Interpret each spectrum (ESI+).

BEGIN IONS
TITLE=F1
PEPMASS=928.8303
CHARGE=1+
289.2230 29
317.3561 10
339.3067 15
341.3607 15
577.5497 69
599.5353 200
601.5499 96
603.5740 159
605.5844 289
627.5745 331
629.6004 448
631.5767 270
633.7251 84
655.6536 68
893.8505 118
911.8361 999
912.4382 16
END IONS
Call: Ion formula probably C59H110NO6+. Retention 28.3 min.

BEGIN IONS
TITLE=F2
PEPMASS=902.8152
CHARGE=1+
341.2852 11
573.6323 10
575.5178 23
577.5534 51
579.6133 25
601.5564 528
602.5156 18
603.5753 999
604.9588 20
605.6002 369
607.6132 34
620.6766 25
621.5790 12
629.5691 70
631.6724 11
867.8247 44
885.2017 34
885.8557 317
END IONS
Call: Ion formula C57H108NO6+; adduct and structure open. This scan alone may not settle the call. Retention 28.4 min.

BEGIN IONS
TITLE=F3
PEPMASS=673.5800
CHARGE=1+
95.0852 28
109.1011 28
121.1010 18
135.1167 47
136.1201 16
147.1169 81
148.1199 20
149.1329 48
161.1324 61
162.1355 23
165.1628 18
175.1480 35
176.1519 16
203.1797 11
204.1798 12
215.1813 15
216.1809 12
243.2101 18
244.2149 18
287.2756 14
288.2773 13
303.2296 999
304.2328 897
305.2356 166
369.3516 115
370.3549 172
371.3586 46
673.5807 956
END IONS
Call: Ion formula probably C45H76NaO2+. What was isolated is the M+2 isotope of that ion. Retention 28.4 min.

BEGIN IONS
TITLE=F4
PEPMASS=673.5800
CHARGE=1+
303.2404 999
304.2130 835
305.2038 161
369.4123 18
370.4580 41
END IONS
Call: Ion formula probably C45H76NaO2+. What was isolated is the M+2 isotope of that ion. Retention 28.4 min.

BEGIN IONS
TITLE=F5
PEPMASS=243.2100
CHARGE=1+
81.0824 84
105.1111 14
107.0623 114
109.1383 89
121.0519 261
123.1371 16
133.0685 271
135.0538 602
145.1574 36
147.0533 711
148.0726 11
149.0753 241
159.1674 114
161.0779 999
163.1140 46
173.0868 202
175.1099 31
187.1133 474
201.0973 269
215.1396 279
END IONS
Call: Ion formula C18H27+; adduct and structure open. This scan alone may not settle the call. Some main peaks are unassigned, so the spectrum may be mixed. Retention 28.4 min.

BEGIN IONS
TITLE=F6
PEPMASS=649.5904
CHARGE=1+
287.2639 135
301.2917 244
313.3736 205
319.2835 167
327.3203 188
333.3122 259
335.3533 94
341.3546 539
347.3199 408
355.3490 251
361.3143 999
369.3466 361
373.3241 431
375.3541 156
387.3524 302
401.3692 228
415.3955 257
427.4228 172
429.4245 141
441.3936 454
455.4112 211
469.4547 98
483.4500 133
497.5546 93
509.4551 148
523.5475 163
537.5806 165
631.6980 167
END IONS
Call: Ion formula probably C45H77O2+. Some main peaks are unassigned, so the spectrum may be mixed. Retention 28.5 min.

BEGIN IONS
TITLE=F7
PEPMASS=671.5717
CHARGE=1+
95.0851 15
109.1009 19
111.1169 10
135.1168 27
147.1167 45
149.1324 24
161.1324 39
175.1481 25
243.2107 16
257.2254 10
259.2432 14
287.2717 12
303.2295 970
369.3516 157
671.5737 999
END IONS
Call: A weak lead: CE 18:2, C45H76O2, [M+Na]+. Confidence 0.58. Retention 28.5 min.
Annotated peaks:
  147.1167: C11H15+
  161.1324: C12H17+
  303.2295: C18H32NaO2+
  369.3516: C27H45+
  671.5737: C45H76NaO2+ precursor

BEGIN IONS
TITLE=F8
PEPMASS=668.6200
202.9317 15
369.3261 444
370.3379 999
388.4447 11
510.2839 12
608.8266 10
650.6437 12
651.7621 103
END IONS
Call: Ion formula probably C41H82NO5+. This scan alone may not settle the call. Some main peaks are unassigned, so the spectrum may be mixed. Retention 28.5 min.

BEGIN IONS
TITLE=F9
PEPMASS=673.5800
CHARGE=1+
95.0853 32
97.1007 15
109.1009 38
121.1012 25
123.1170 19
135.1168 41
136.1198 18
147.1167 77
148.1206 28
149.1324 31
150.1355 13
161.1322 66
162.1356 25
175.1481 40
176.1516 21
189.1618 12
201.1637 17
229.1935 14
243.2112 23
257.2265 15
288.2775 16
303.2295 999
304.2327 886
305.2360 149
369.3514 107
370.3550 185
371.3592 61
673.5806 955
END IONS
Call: Ion formula probably C45H76NaO2+. What was isolated is the M+2 isotope of that ion. Retention 28.6 min.

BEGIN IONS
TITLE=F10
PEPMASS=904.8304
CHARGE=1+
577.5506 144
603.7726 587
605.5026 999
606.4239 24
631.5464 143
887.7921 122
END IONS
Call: Ion formula probably C57H110NO6+. Confidence 0.82. Retention 28.6 min.
Annotated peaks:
  605.5026: C37H67NO5+•

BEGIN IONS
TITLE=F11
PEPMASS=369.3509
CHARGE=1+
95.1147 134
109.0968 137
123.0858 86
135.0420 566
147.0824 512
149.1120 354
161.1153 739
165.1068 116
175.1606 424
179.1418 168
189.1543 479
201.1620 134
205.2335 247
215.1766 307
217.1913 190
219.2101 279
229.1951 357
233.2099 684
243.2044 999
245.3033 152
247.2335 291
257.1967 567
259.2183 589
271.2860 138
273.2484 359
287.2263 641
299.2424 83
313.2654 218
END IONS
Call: Ion formula C27H45+; adduct and structure open. This scan alone may not settle the call. Some main peaks are unassigned, so the spectrum may be mixed. Retention 28.6 min.

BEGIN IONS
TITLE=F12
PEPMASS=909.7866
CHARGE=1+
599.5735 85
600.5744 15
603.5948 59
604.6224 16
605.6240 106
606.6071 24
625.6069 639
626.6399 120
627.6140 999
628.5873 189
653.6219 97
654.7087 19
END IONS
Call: Ion formula C57H106NaO6+; adduct and structure open. This scan alone may not settle the call. Retention 28.6 min.

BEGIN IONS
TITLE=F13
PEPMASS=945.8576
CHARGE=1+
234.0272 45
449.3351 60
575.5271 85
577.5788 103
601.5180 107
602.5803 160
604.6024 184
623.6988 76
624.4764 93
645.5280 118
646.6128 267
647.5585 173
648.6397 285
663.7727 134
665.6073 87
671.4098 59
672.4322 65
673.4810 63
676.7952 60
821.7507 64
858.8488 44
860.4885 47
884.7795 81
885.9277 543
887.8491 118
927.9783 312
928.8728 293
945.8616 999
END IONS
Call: Ion formula probably C59H113N2O6+. Another ion of the same compound would help confirm this. Retention 28.6 min.

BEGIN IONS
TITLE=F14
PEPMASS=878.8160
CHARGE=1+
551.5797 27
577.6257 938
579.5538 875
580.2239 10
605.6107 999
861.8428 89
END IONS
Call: Ion formula probably C55H108NO6+. Confidence 0.61. Retention 28.6 min.
Annotated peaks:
  577.6257: C40H81O+

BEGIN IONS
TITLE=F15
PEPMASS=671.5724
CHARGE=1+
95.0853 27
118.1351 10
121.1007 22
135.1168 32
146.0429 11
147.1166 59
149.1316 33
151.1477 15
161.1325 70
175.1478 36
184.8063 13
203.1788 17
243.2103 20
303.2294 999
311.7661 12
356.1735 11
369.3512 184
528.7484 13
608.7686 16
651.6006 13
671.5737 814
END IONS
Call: A weak lead: CE 18:2, C45H76O2, [M+Na]+. Confidence 0.57. Retention 28.6 min.
Annotated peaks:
  147.1166: C11H15+
  161.1325: C12H17+
  303.2294: C18H32NaO2+
  369.3512: C27H45+
  671.5737: C45H76NaO2+ precursor

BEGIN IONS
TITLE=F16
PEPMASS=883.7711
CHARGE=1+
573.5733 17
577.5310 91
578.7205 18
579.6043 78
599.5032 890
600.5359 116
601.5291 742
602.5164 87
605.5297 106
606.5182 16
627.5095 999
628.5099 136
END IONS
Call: Ion formula probably C55H104NaO6+. This scan alone may not settle the call. Retention 28.6 min.

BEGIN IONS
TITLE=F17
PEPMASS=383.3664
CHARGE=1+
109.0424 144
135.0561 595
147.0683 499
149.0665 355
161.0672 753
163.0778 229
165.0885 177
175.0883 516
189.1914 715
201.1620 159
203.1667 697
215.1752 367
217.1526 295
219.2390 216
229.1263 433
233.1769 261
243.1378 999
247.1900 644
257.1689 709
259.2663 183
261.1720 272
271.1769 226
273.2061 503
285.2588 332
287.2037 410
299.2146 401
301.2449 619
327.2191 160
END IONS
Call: Ion formula C28H47+; adduct and structure open. This scan alone may not settle the call. Some main peaks are unassigned, so the spectrum may be mixed. Retention 28.7 min.

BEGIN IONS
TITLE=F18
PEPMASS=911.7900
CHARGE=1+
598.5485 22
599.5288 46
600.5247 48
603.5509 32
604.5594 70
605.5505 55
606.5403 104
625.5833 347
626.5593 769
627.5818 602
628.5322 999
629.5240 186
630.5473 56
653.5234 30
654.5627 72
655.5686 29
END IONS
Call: Ion formula probably C57H106NaO6+. What was isolated is the M+2 isotope of that ion. Retention 28.7 min.

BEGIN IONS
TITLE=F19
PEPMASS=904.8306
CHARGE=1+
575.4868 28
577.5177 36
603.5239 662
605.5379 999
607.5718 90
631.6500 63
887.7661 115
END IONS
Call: Ion formula probably C57H110NO6+. Confidence 0.73. Retention 28.7 min.
Annotated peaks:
  603.5239: C38H69NO4+•
  605.5379: C38H71NO4+•

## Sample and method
Organism: Homo sapiens
Acquired on: LTQ Velos ETD
Study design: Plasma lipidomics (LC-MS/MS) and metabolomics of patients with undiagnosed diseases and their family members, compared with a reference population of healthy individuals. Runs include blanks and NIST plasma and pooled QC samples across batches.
Material: blood plasma
Method: LC-MS/MS lipidomics, positive mode
Clinical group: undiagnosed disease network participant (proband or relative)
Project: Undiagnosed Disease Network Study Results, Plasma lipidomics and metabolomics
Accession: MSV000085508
